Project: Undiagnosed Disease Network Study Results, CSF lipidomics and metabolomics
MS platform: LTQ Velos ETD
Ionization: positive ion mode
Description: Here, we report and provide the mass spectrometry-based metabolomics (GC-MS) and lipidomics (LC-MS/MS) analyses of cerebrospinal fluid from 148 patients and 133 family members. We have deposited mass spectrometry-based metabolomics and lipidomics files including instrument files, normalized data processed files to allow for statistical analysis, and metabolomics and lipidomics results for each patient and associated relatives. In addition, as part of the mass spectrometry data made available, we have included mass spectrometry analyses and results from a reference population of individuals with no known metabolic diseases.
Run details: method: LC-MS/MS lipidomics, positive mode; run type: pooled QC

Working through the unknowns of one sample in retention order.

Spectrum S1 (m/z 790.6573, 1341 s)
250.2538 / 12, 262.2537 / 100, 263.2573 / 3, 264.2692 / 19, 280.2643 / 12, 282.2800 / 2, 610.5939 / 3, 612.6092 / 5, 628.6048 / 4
A weak lead: HexCer 42:3;O2, C48H89NO8, [M+H-H2O]+. (p = 0.57).
Peak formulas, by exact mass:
  250.2538 C17H32N+
  262.2537 C18H32N+
  264.2692 C18H34N+
  280.2643 C18H34NO+
  612.6092 C42H78NO+

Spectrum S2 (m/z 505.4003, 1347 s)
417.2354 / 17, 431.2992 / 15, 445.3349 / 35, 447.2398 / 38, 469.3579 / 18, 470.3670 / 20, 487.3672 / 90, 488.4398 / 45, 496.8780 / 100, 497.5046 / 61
Tentative composition C30H53N2O4+. This scan alone may not settle the call.

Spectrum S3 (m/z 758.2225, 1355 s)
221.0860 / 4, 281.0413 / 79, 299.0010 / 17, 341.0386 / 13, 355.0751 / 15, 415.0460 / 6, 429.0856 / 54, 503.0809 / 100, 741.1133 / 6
Reads as siloxane background ion. This scan alone may not settle the call. (p = 0.93)

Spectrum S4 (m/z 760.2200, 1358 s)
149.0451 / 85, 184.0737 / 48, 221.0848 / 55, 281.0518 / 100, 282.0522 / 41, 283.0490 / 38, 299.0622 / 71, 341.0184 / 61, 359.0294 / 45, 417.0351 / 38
Low-mass fragments fit 149.0451 C5H9O5+.

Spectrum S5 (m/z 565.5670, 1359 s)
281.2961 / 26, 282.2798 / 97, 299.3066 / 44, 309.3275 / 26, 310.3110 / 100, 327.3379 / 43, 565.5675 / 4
Likely N-[2-(hexadecanoylamino)ethyl]octadecanamide, CCCCCCCCCCCCCCCCCC(=O)NCCNC(=O)CCCCCCCCCCCCCCC or a close isomer (C36H72N2O2, [M+H]+). Class: Fatty Acyls. (p = 0.73).
Chance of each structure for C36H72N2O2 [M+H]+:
  N-[2-(hexadecanoylamino)ethyl]octadecanamide, CCCCCCCCCCCCCCCCCC(=O)NCCNC(=O)CCCCCCCCCCCCCCC: 0.73
  none of these: 0.27
Peak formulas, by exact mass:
  281.2961 C18H37N2+
  282.2798 C18H36NO+
  299.3066 C18H39N2O+
  309.3275 C20H41N2+
  310.3110 C20H40NO+
  327.3379 C20H43N2O+
  565.5675 precursor

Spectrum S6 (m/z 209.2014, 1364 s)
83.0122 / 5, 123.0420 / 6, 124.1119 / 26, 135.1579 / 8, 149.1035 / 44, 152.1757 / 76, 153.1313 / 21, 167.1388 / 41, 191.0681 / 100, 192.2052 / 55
Composition C13H25N2+; not identified further. This scan alone may not settle the call.

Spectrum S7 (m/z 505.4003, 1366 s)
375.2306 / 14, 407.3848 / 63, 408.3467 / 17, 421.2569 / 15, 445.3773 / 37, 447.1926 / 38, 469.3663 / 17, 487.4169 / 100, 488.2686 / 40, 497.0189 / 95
Tentative composition C30H53N2O4+. This scan alone may not settle the call.

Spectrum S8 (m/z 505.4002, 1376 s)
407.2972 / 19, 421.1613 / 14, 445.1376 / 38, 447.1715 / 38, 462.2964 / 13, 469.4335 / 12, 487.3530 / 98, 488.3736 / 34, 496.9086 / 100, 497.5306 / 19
Tentative composition C30H53N2O4+. This scan alone may not settle the call.

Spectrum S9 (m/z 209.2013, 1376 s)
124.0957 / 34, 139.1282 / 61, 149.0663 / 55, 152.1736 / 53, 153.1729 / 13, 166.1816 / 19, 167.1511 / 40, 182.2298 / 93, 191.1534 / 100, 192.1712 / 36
Composition C13H25N2+; not identified further. This scan alone may not settle the call.

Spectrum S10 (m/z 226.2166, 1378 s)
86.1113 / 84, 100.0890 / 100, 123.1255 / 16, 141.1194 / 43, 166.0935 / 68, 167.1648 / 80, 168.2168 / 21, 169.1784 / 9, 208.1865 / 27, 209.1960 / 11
Tentative composition C14H28NO+. This scan alone may not settle the call.

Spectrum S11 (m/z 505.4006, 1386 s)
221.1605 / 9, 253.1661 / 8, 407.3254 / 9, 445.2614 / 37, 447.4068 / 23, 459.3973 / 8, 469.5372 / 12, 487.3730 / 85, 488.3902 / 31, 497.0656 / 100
Tentative composition C30H53N2O4+. This scan alone may not settle the call.

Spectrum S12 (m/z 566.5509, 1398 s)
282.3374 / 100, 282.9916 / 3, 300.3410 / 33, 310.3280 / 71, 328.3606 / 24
Tentative composition C36H72NO3+. This scan alone may not settle the call. Some main peaks are unassigned, so the spectrum may be mixed.

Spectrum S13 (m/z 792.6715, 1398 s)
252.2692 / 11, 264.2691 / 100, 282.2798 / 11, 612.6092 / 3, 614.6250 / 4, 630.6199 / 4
Probably HexCer 42:2;O2, C48H91NO8, as [M+H-H2O]+. (p = 0.73).
Peak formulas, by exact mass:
  252.2692 C17H34N+
  264.2691 C18H34N+
  282.2798 C18H36NO+
  614.6250 C42H80NO+

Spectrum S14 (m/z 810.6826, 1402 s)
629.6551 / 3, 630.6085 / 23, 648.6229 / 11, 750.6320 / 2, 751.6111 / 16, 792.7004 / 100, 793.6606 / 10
Tentative composition C48H92NO8+. This scan alone may not settle the call. Some main peaks are unassigned, so the spectrum may be mixed.

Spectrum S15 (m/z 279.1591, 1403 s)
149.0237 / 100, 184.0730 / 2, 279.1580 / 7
Ion C16H23O4+, likely [M+H]+ of C16H22O4; structure open. Class: Benzene and substituted derivatives. (p = 0.78).
Chance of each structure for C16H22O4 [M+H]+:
  Dibutyl phthalate, CCCCOC(=O)c1ccccc1C(=O)OCCCC: 0.30
  Octyl hydrogen phthalate, CCCCCCCCOC(=O)c1ccccc1C(=O)O: 0.04
  Diisobutyl phthalate, CC(C)COC(=O)c1ccccc1C(=O)OCC(C)C: 0.04
  none of these: 0.62
Peak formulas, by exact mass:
  149.0237 C8H5O3+
  279.1580 precursor

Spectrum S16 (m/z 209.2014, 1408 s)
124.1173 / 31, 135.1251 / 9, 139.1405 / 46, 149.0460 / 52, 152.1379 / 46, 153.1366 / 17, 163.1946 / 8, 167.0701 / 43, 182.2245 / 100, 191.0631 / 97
Composition C13H25N2+; not identified further. This scan alone may not settle the call.

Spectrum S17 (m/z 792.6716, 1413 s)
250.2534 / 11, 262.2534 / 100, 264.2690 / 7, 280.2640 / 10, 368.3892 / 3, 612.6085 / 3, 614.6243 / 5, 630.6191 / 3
A weak lead: HexCer 42:2;O2, C48H91NO8, [M+H-H2O]+. (p = 0.61).
Peak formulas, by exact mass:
  250.2534 C17H32N+
  262.2534 C18H32N+
  264.2690 C18H34N+
  280.2640 C18H34NO+
  614.6243 C42H80NO+

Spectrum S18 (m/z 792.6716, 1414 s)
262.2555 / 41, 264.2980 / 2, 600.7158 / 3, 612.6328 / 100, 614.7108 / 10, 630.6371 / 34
Tentative composition C48H90NO7+.

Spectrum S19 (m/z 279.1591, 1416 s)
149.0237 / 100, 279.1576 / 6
Ion C16H23O4+, likely [M+H]+ of C16H22O4; structure open. Class: Benzene and substituted derivatives. (p = 0.82).
Chance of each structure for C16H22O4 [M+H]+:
  Dibutyl phthalate, CCCCOC(=O)c1ccccc1C(=O)OCCCC: 0.30
  Octyl hydrogen phthalate, CCCCCCCCOC(=O)c1ccccc1C(=O)O: 0.06
  Diisobutyl phthalate, CC(C)COC(=O)c1ccccc1C(=O)OCC(C)C: 0.06
  none of these: 0.58
Peak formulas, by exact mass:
  149.0237 C8H5O3+
  279.1576 precursor

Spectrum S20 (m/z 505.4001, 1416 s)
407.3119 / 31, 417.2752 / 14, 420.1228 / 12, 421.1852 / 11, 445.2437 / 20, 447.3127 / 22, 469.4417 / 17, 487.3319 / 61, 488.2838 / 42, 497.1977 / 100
Tentative composition C30H53N2O4+. This scan alone may not settle the call.

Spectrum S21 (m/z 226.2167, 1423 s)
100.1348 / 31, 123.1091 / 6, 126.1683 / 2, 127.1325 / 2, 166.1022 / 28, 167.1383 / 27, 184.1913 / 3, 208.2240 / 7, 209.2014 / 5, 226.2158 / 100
Tentative composition C14H28NO+. This scan alone may not settle the call.

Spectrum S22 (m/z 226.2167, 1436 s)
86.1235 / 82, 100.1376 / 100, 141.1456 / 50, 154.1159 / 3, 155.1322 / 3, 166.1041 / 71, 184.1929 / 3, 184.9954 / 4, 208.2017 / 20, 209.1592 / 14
Tentative composition C14H28NO+. This scan alone may not settle the call.

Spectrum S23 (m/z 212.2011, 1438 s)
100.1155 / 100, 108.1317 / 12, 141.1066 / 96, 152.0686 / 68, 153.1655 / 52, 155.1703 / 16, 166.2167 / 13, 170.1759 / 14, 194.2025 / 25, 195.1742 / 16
Tentative composition C13H26NO+.

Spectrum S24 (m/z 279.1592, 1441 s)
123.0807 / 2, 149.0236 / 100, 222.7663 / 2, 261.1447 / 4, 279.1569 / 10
Tentatively Dibutyl phthalate, CCCCOC(=O)c1ccccc1C(=O)OCCCC or a related isomer (C16H22O4, [M+H]+). Class: Benzene and substituted derivatives. (p = 0.52).
Chance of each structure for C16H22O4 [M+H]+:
  Dibutyl phthalate, CCCCOC(=O)c1ccccc1C(=O)OCCCC: 0.52
  Diisobutyl phthalate, CC(C)COC(=O)c1ccccc1C(=O)OCC(C)C: 0.06
  Octyl hydrogen phthalate, CCCCCCCCOC(=O)c1ccccc1C(=O)O: 0.04
  none of these: 0.38
Peak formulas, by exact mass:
  149.0236 C8H5O3+
  279.1569 precursor

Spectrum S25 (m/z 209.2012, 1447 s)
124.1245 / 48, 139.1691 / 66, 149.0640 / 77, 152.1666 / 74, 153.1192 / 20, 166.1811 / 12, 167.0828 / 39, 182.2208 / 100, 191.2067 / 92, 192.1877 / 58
Composition C13H25N2+; not identified further. This scan alone may not settle the call.

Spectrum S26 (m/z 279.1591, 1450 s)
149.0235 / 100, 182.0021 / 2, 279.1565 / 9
Ion C16H23O4+, likely [M+H]+ of C16H22O4; structure open. Class: Benzene and substituted derivatives. (p = 0.82).
Chance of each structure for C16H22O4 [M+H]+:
  Dibutyl phthalate, CCCCOC(=O)c1ccccc1C(=O)OCCCC: 0.30
  Octyl hydrogen phthalate, CCCCCCCCOC(=O)c1ccccc1C(=O)O: 0.06
  Diisobutyl phthalate, CC(C)COC(=O)c1ccccc1C(=O)OCC(C)C: 0.06
  none of these: 0.58
Peak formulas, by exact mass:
  149.0235 C8H5O3+
  279.1565 precursor

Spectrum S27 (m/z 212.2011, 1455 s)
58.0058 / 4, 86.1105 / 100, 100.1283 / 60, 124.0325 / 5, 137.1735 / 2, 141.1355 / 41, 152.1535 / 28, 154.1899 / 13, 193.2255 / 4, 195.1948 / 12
Tentative composition C13H26NO+. Some main peaks are unassigned, so the spectrum may be mixed.

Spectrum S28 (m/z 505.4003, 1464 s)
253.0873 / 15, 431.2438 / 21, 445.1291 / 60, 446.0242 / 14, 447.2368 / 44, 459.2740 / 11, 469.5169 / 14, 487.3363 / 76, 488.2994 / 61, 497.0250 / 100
Tentative composition C30H53N2O4+. This scan alone may not settle the call.

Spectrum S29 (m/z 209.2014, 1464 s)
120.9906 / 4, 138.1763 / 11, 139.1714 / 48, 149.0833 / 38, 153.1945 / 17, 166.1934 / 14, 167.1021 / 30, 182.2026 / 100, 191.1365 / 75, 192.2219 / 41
Composition C13H25N2+; not identified further. This scan alone may not settle the call.

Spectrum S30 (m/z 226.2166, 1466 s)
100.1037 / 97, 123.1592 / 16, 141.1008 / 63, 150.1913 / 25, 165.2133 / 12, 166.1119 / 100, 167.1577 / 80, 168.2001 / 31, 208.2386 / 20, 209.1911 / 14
Tentative composition C14H28NO+. This scan alone may not settle the call.

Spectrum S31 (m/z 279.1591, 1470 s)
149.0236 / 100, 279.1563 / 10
Tentatively Dibutyl phthalate, CCCCOC(=O)c1ccccc1C(=O)OCCCC or a related isomer (C16H22O4, [M+H]+). Class: Benzene and substituted derivatives. (p = 0.52).
Chance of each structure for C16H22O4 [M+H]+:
  Dibutyl phthalate, CCCCOC(=O)c1ccccc1C(=O)OCCCC: 0.52
  Diisobutyl phthalate, CC(C)COC(=O)c1ccccc1C(=O)OCC(C)C: 0.06
  Octyl hydrogen phthalate, CCCCCCCCOC(=O)c1ccccc1C(=O)O: 0.04
  none of these: 0.38
Peak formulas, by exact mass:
  149.0236 C8H5O3+
  279.1563 precursor

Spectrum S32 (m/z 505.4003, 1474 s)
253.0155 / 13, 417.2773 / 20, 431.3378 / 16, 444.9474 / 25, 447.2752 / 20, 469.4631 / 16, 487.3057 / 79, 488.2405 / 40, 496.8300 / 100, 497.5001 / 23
Tentative composition C30H53N2O4+. This scan alone may not settle the call.

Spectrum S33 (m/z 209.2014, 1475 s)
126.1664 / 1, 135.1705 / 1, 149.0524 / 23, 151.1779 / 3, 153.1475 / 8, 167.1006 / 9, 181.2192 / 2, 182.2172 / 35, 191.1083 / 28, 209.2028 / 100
Composition C13H25N2+; not identified further. This scan alone may not settle the call.

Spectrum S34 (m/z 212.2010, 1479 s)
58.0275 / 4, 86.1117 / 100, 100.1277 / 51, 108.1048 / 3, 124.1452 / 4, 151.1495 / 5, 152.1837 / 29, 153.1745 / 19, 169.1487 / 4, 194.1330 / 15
Tentative composition C13H26NO+. This scan alone may not settle the call. Some main peaks are unassigned, so the spectrum may be mixed.
